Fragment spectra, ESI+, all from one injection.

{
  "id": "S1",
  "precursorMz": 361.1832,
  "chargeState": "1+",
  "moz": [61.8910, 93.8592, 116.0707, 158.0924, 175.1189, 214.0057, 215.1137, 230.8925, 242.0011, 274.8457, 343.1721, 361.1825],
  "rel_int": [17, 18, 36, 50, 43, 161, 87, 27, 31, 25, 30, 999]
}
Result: Precursor loses H2O to 343.1721. Small ions: 158.0924 C6H12N3O2+, 116.0707 C5H10NO2+.

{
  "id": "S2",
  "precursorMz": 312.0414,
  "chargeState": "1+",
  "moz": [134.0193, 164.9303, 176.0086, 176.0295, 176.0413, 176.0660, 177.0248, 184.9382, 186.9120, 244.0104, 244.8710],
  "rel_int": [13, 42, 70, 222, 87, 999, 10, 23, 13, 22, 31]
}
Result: Unknown.

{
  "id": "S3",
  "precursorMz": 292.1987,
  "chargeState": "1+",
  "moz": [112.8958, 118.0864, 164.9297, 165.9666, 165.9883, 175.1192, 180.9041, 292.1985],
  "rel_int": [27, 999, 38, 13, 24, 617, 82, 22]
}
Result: Small ions: 118.0864 C5H12NO2+.

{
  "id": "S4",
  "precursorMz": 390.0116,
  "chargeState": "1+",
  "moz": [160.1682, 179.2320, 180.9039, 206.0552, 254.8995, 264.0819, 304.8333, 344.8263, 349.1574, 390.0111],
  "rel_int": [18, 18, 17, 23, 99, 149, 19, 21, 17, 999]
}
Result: Likely inorganic or metal-containing ion. Confidence 0.80.

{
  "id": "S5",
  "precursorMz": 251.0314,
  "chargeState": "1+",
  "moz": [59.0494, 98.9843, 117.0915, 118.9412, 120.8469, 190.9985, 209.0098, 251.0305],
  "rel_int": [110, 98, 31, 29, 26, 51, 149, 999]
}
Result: Small ions: 59.0494 C3H7O+.

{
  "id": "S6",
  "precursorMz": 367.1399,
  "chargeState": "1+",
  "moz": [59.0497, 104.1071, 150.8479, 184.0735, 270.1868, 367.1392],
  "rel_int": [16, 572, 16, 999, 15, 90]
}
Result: Possibly a dimer of the ion at 184.0735. Tentative formulas, best first: C19H19N4O4+ 0.14. Small ions: 104.1071 C5H14NO+. Commonly read as 104.1071 (choline), though other structures fit.

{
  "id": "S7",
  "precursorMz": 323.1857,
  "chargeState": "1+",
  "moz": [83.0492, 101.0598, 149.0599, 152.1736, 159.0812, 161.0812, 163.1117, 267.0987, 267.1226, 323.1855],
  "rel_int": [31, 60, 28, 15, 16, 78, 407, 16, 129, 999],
  "label": ["C5H7O+", "C5H9O2+", "C9H9O2+ loss of C9H18O3", "", "", "C7H13O4+ loss of C11H14O", "C11H15O+ loss of C7H12O4", "", "C14H19O5+ loss of C4H8", "precursor"]
}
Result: Best ion formula, uncertain: C18H27O5+. Confidence 0.60.
Structure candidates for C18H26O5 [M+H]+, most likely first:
0.14 CC(C)(C)c1cc(CCC(=O)OCC2(CO)COC2)ccc1O (in silico)
0.86 something else

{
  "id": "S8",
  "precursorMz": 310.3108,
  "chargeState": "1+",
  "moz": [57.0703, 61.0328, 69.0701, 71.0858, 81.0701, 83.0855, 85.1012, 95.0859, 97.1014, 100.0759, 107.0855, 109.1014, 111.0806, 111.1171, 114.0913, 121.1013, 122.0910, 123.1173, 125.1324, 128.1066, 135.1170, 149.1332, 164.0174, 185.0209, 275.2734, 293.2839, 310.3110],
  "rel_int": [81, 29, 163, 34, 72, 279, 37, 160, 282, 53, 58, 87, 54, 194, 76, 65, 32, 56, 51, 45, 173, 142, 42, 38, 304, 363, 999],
  "label": ["C4H9+", "", "C5H9+", "C5H11+", "C6H9+", "C6H11+", "C6H13+", "C7H11+", "C7H13+", "C5H10NO+", "C8H11+", "C8H13+", "C7H11O+ loss of C13H29N", "C8H15+ loss of C12H25NO", "C6H12NO+ loss of C14H28", "C9H13+ loss of C11H27NO", "", "C9H15+ loss of C11H25NO", "C9H17+ loss of C11H23NO", "C7H14NO+ loss of C13H26", "C10H15+ loss of C10H25NO", "C11H17+ loss of C9H23NO", "", "", "C20H35+ loss of H2O + NH3", "C20H37O+ loss of NH3", "precursor"]
}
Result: Ion C20H40NO+, likely [M+H]+ of C20H39NO; structure open. Confidence 0.83.

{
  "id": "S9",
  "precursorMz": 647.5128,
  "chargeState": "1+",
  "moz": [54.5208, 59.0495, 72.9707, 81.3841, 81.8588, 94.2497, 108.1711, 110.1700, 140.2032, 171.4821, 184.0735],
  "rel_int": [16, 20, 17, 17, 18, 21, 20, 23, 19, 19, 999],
  "label": ["", "", "", "", "", "", "", "", "", "", "C5H15NO4P+"]
}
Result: Ion C35H72N2O6P+, likely [M+H]+ of C35H71N2O6P; structure open. Confidence 0.97.

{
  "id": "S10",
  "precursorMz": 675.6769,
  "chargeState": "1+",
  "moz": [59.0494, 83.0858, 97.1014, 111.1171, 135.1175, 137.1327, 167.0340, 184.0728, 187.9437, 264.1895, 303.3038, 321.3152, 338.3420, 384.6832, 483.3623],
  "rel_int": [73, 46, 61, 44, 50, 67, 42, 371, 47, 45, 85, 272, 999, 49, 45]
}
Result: Possibly a dimer of the ion at 338.3420. Small ions: 137.1327 C10H17+, 97.1014 C7H13+, 59.0494 C3H7O+.

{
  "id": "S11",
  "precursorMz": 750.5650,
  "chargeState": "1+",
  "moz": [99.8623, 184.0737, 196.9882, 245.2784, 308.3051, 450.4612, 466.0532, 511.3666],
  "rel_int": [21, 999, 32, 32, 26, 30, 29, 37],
  "label": ["", "C5H15NO4P+", "", "", "", "", "", ""]
}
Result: A weak lead: PS O-34:0, C40H80NO9P, [M+H]+. Confidence 0.55.

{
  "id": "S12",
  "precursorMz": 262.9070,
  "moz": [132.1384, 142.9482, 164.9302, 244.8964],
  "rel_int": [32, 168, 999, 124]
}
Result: Likely inorganic or metal-containing ion. Confidence 0.80.

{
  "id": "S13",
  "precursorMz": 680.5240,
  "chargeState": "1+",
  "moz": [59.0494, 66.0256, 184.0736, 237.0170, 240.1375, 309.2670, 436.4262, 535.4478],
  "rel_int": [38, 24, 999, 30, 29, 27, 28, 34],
  "label": ["", "", "C5H15NO4P+", "", "", "", "", ""]
}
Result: Best ion formula, uncertain: C36H75NO8P+. Likely class: Glycerophospholipids. Confidence 0.71.

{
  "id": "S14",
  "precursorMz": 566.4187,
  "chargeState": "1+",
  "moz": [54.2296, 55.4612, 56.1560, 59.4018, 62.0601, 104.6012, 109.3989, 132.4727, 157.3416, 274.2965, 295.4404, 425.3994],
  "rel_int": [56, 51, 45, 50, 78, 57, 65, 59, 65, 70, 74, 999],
  "label": ["", "", "", "", "C2H8NO+", "", "", "", "", "", "", "C27H53O3+ loss of C2H8NO4P"]
}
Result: Ion formula C29H61NO7P+; adduct and structure open. Likely class: Glycerophospholipids. Confidence 0.99.

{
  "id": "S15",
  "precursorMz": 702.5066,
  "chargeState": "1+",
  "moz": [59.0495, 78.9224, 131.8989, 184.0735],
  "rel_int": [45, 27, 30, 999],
  "label": ["C3H7O+", "", "", "C5H15NO4P+"]
}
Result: Ion C38H73NO8P+, likely [M+H]+ of C38H72NO8P; structure open. Confidence 0.88.

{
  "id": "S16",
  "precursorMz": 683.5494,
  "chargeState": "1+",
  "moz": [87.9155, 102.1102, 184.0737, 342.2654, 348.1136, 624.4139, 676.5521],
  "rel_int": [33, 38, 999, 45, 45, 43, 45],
  "label": ["", "", "C5H15NO4P+", "", "", "", ""]
}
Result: Probably SM 34:2;O2, C39H77N2O6P, as [M+H-H2O]+. Confidence 0.80.

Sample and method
Organism or sample type: Homo sapiens
Acquired on: Thermo Q Exactive Orbitrap
Study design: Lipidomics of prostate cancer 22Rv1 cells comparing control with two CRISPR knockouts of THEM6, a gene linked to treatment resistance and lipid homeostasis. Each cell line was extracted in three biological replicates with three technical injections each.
This injection: strain: 22Rv1; genotype: wild type control; material: prostate cancer cells; extract: butanol-methanol 1:1; condition: 22rv1_CTL
Study: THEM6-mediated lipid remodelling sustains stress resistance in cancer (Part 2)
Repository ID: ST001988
